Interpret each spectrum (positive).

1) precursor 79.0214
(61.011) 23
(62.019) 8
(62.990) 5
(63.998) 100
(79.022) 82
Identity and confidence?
Likely Dimethyl sulfoxide, C[S+](C)[O-] or a close isomer (C2H6OS, [M+H]+). (p = 0.87). Retention time: 102 s. Collision energy 35.
Candidates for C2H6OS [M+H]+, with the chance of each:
- Dimethyl sulfoxide, C[S+](C)[O-], p=0.45
- none of these, p=0.55
Annotated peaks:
- m/z 79.022 C2H7OS+ (precursor)
- m/z 62.990 CH3OS+
- m/z 61.011 C2H5S+

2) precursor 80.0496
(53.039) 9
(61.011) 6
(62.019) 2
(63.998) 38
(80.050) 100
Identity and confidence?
Best ion formula, uncertain: C5H6N+. May be an in-source fragment. Retention time: 101 s. Collision energy 35.

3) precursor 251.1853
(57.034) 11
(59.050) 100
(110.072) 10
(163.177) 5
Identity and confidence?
Tentatively Tetrapropylene glycol, CC(O)COC(C)COC(C)COC(C)CO (C12H26O5, [M+H]+). Likely class: Organooxygen compounds. (p = 0.56). Retention time: 109 s. Collision energy 35.
Candidates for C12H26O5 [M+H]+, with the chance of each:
- Tetrapropylene glycol, CC(O)COC(C)COC(C)COC(C)CO, p=0.56
- CC(O)COC(C)COCC(C)OCC(C)O, p=0.10
- CCC(O)OC(C)COCC(C)OC(O)CC, p=0.07
- none of these, p=0.27
Annotated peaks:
- m/z 59.050 C3H7O+
- m/z 57.034 C3H5O+

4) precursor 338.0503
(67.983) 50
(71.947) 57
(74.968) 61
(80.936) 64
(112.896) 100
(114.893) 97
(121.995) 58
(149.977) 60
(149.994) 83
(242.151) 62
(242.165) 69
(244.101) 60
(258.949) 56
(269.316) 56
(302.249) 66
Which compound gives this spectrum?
Reads as inorganic or metal-containing ion. This scan alone may not settle the call. (p = 0.78). Retention time: 109 s. Collision energy 35.

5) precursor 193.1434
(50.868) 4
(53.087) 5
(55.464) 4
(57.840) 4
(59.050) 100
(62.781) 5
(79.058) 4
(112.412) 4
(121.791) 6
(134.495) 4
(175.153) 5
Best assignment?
Ion formula C9H21O4+; adduct and structure open. (p = 0.97). Retention time: 109 s. Collision energy 35.
Annotated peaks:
- m/z 59.050 C3H7O+

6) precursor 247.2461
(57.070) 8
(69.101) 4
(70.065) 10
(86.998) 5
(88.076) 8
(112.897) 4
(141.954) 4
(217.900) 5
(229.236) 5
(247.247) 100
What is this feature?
Best ion formula, uncertain: C14H32NO2+. What was isolated is the M+1 isotope of that ion. (p = 0.83). Retention time: 114 s. Collision energy 35.

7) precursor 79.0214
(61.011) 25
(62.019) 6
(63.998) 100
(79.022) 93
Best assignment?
Likely Dimethyl sulfoxide, C[S+](C)[O-] or a close isomer (C2H6OS, [M+H]+). (p = 0.87). Retention time: 108 s. Collision energy 35.
Candidates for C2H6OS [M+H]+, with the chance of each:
- Dimethyl sulfoxide, C[S+](C)[O-], p=0.45
- none of these, p=0.55
Annotated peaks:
- m/z 79.022 C2H7OS+ (precursor)
- m/z 61.011 C2H5S+

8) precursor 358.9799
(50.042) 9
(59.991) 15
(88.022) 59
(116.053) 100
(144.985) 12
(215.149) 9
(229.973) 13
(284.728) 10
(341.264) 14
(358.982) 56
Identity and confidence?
Probably not a sample metabolite as such: aluminium adduct ion, AlC15H8O7S+. (p = 0.62). Retention time: 109 s. Collision energy 35.

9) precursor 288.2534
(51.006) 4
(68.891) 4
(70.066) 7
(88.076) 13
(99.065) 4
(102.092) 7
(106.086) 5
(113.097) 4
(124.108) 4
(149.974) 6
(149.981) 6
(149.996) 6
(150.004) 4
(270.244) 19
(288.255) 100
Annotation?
Ion C16H34NO3+, likely [M+H]+ of C16H33NO3; structure open. (p = 0.74). Retention time: 116 s. Collision energy 35.
Candidates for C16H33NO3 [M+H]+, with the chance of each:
- Lauryl diethanolamide, CCCCCCCCCCCC(=O)N(CCO)CCO, p=0.43
- none of these, p=0.57
Annotated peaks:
- m/z 288.255 C16H34NO3+ (precursor)
- m/z 270.244 C16H32NO2+
- m/z 113.097 C7H13O+
- m/z 106.086 C4H12NO2+
- m/z 102.092 C5H12NO+
- m/z 88.076 C4H10NO+
- m/z 70.066 C4H8N+

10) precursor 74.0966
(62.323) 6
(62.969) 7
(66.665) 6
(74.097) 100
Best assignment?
Best ion formula, uncertain: C4H12N+. May be an in-source fragment. Retention time: 108 s. Collision energy 35.

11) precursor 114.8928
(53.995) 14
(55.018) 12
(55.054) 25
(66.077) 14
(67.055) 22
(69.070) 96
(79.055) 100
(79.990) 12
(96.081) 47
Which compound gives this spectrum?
No formula scored well. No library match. Retention time: 102 s. Collision energy 35.

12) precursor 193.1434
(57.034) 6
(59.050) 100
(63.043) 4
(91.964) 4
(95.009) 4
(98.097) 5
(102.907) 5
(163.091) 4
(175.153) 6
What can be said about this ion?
Ion C9H21O4+, likely [M+H]+ of C9H20O4; structure open. This scan alone may not settle the call. (p = 0.92). Retention time: 100 s. Collision energy 35.
Candidates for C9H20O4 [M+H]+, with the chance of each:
- 2-[2-(2-hydroxypropoxy)propoxy]propan-1-ol, CC(O)COC(C)COC(C)CO, p=0.19
- 3-[3-(3-hydroxypropoxy)propoxy]propan-1-ol, OCCCOCCCOCCCO, p=0.11
- 1-[2-(2-hydroxypropoxy)propoxy]propan-2-ol, CC(O)COCC(C)OCC(C)O, p=0.05
- none of these, p=0.65
Annotated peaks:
- m/z 59.050 C3H7O+
- m/z 57.034 C3H5O+

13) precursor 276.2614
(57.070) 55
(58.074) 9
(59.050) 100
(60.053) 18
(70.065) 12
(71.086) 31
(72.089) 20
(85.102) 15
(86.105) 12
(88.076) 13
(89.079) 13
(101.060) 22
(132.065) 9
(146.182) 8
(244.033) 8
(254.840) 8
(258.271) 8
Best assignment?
No formula scored well. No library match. Retention time: 107 s. Collision energy 35.

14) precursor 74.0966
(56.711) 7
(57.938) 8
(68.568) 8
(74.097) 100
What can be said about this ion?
Best ion formula, uncertain: C4H12N+. May be an in-source fragment. Retention time: 114 s. Collision energy 35.

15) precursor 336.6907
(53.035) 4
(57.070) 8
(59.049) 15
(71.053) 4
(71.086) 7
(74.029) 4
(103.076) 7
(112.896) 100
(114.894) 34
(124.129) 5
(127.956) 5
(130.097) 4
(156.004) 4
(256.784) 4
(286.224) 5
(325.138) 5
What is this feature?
Reads as inorganic or metal-containing ion. (p = 0.80). Retention time: 100 s. Collision energy 35.

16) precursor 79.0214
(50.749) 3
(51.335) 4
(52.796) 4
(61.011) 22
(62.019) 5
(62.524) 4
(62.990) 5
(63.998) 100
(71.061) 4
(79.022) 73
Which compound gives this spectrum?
Likely Dimethyl sulfoxide, C[S+](C)[O-] or a close isomer (C2H6OS, [M+H]+). (p = 0.87). Retention time: 113 s. Collision energy 35.
Candidates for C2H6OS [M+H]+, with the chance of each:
- Dimethyl sulfoxide, C[S+](C)[O-], p=0.45
- none of these, p=0.55
Annotated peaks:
- m/z 79.022 C2H7OS+ (precursor)
- m/z 62.990 CH3OS+
- m/z 61.011 C2H5S+

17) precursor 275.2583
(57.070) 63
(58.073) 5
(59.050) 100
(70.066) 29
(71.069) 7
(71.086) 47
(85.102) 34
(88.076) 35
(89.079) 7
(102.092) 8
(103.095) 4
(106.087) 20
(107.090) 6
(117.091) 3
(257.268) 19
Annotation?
No formula scored well. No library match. Retention time: 106 s. Collision energy 35.

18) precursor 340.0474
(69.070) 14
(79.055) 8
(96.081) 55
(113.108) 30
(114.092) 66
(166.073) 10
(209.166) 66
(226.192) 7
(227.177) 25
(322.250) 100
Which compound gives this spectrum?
No formula scored well. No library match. The spectrum may be mixed. Retention time: 110 s. Collision energy 35.

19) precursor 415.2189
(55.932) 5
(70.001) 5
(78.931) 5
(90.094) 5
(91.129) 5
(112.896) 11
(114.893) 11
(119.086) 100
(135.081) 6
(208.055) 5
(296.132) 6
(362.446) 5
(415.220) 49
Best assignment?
No formula scored well. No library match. The spectrum may be mixed. Retention time: 100 s. Collision energy 35.

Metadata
Source: Vibrio cholerae
Instrument: Thermo Fusion Orbitrap
Study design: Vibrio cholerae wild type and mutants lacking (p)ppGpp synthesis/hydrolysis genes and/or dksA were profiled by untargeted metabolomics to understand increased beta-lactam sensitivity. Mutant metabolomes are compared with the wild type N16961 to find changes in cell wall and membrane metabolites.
Method: hilic pos
Strain: N16961 background
Material: bacterial cells
This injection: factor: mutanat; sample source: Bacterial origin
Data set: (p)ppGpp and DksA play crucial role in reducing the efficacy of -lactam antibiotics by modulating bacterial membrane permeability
